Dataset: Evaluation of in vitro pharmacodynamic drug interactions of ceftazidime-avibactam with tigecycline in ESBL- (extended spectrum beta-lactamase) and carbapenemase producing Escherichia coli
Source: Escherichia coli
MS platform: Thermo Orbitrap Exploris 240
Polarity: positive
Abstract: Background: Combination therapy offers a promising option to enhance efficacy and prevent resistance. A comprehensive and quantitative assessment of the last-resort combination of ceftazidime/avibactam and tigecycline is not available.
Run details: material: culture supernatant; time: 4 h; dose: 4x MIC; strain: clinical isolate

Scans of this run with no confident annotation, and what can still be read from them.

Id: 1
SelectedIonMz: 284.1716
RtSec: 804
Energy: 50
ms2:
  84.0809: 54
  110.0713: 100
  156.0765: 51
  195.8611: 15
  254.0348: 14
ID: Small ions: 156.0765 C6H10N3O2+, 110.0713 C5H8N3+, 84.0809 C5H10N+. No formula scored well. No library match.

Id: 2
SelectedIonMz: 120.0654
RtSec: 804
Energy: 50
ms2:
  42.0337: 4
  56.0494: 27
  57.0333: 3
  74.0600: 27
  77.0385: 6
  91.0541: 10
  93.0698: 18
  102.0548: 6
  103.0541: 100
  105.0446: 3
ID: Ion formula C4H10NO3+; adduct and structure open.

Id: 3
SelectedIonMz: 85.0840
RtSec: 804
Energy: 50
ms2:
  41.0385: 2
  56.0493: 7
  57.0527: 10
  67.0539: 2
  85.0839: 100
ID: Ion formula C5H10N+; adduct and structure open. What was isolated is the M+1 isotope of that ion.

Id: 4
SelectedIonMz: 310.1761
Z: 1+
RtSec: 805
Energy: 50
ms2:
  80.0920: 5
  84.0807: 100  # C5H10N+
  109.0761: 7  # C6H9N2+
  110.0717: 4  # C5H8N3+
  119.0605: 11  # C7H7N2+
  121.8391: 4
  129.1020: 6  # C6H13N2O+
  136.0867: 24  # C7H10N3+
ID: Tentatively H-Lys-Tyr-OH, NCCCCC(N)C(=O)NC(Cc1ccc(O)cc1)C(=O)O or a related isomer (C15H23N3O4, [M+H]+). Class: Carboxylic acids and derivatives.
Chance of each structure for C15H23N3O4 [M+H]+: 0.68 H-Lys-Tyr-OH, NCCCCC(N)C(=O)NC(Cc1ccc(O)cc1)C(=O)O; 0.32 something else

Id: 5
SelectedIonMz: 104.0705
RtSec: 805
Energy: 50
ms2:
  56.0494: 100  # C3H6N+
  57.0334: 8  # C3H5O+
  58.0651: 5  # C3H8N+
  61.0106: 54
  74.0600: 6  # C3H8NO+
  86.0952: 3
  87.0441: 6  # C4H7O2+
  87.0995: 19
  104.0707: 6  # C4H10NO2+ precursor
ID: Likely formula C4H9NO2 ([M+H]+, ion C4H10NO2+).
Chance of each structure for C4H9NO2 [M+H]+: 0.11 (3-aminooxetan-3-yl)methanol, NC1(CO)COC1; 0.89 something else

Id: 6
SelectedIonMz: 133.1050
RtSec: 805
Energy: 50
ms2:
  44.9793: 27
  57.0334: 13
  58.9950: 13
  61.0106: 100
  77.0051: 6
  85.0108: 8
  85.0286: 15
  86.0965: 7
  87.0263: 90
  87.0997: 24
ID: Ion formula probably C6H14NO2+. What was isolated is the M+1 isotope of that ion. The spectrum may be mixed.

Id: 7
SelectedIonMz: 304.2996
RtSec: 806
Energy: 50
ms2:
  58.0651: 35  # C3H8N+
  60.0556: 8
  70.0651: 27  # C4H8N+
  91.0542: 100  # C7H7+
  116.0705: 10
  159.0956: 8
  175.1186: 10
  176.1227: 10
  212.2385: 18
  304.2985: 25  # C21H38N+ precursor
ID: Ion formula C21H38N+; adduct and structure open. Class: Benzene and substituted derivatives. This scan alone may not settle the call. The spectrum may be mixed.

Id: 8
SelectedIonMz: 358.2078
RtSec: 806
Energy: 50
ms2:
  70.0652: 100  # C4H8N+
  84.0811: 36  # C5H10N+
  102.8527: 15
  127.0866: 26  # C6H11N2O+
  257.2303: 23
ID: Ion formula probably C15H28N5O5+.

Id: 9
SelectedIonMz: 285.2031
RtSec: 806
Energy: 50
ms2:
  70.0650: 5  # C4H8N+
  83.0603: 11  # C4H7N2+
  84.0807: 16  # C5H10N+
  93.0446: 9  # C5H5N2+
  98.0600: 6  # C5H8NO+
  110.0712: 100  # C5H8N3+
  139.0864: 8  # C7H11N2O+
  181.1336: 7  # C10H17N2O+
  209.1284: 18
  285.2032: 10  # C12H25N6O2+ precursor
ID: Likely formula C12H24N6O2 ([M+H]+, ion C12H25N6O2+). The call may need more than this one scan. The spectrum may be mixed.
Chance of each structure for C12H24N6O2 [M+H]+: 0.16 N=C(N)NCCCCNC(=O)C1CCCN1C(=O)CN (in silico); 0.84 something else

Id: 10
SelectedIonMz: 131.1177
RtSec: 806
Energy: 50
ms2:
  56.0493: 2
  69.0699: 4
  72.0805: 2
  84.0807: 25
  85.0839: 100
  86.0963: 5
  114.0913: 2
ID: Likely formula C6H14N2O ([M+H]+, ion C6H15N2O+). Much of the strong signal is not assigned to this ion. The spectrum may be mixed.

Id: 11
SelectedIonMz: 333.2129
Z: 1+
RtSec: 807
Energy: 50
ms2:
  55.0541: 9  # C4H7+
  58.0650: 10  # C3H8N+
  60.0444: 9  # C2H6NO+
  72.0807: 74  # C4H10N+
  84.0807: 100  # C5H10N+
  91.0544: 23  # C7H7+
  129.1020: 41  # C6H13N2O+
  130.0863: 34  # C6H12NO2+
  147.1121: 31  # C6H15N2O2+
  234.1447: 33  # C9H20N3O4+
ID: Tentatively valylseryllysine, CC(C)C(N)C(=O)NC(CO)C(=O)NC(CCCCN)C(=O)O or a related isomer (C14H28N4O5, [M+H]+).
Chance of each structure for C14H28N4O5 [M+H]+: 0.60 valylseryllysine, CC(C)C(N)C(=O)NC(CO)C(=O)NC(CCCCN)C(=O)O; 0.40 something else

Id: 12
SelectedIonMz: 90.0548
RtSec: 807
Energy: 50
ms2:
  44.0494: 100  # C2H6N+
  72.0804: 3
  90.0549: 4  # C3H8NO2+ precursor
ID: [M+H]+ of C3H7NO2; best candidate, uncertain: Alanine, CC(N)C(=O)O. Class: Carboxylic acids and derivatives.
Chance of each structure for C3H7NO2 [M+H]+: 0.51 Alanine, CC(N)C(=O)O; 0.13 Sarcosine, CNCC(=O)O; 0.36 something else

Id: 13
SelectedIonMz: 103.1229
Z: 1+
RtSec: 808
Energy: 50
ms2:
  51.0710: 2
  56.0495: 4  # C3H6N+
  64.0741: 3
  69.0698: 10
  77.0382: 3
  86.0963: 100  # C5H12N+
ID: [M+H]+ of C5H14N2, probably Cadaverine, NCCCCCN. Class: Organonitrogen compounds.
Chance of each structure for C5H14N2 [M+H]+: 0.86 Cadaverine, NCCCCCN; 0.14 something else

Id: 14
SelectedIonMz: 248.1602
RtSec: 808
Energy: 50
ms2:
  56.0496: 17  # C3H6N+
  70.0649: 52  # C4H8N+
  74.0599: 32  # C3H8NO+
  84.0806: 100  # C5H10N+
  110.0716: 23  # C5H8N3+
  124.0185: 7
  129.1019: 23  # C6H13N2O+
  130.0862: 25  # C6H12NO2+
  147.1129: 21  # C6H15N2O2+
  156.0774: 10
ID: [M+H]+ of C10H21N3O4; probably Thr-Lys, CC(O)C(N)C(=O)NC(CCCCN)C(=O)O or a near isomer.
Chance of each structure for C10H21N3O4 [M+H]+: 0.71 Thr-Lys, CC(O)C(N)C(=O)NC(CCCCN)C(=O)O; 0.29 something else

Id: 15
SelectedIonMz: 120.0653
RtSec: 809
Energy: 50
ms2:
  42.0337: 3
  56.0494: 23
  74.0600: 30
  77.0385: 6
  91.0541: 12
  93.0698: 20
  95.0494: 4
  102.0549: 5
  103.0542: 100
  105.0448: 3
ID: Ion formula C4H10NO3+; adduct and structure open.
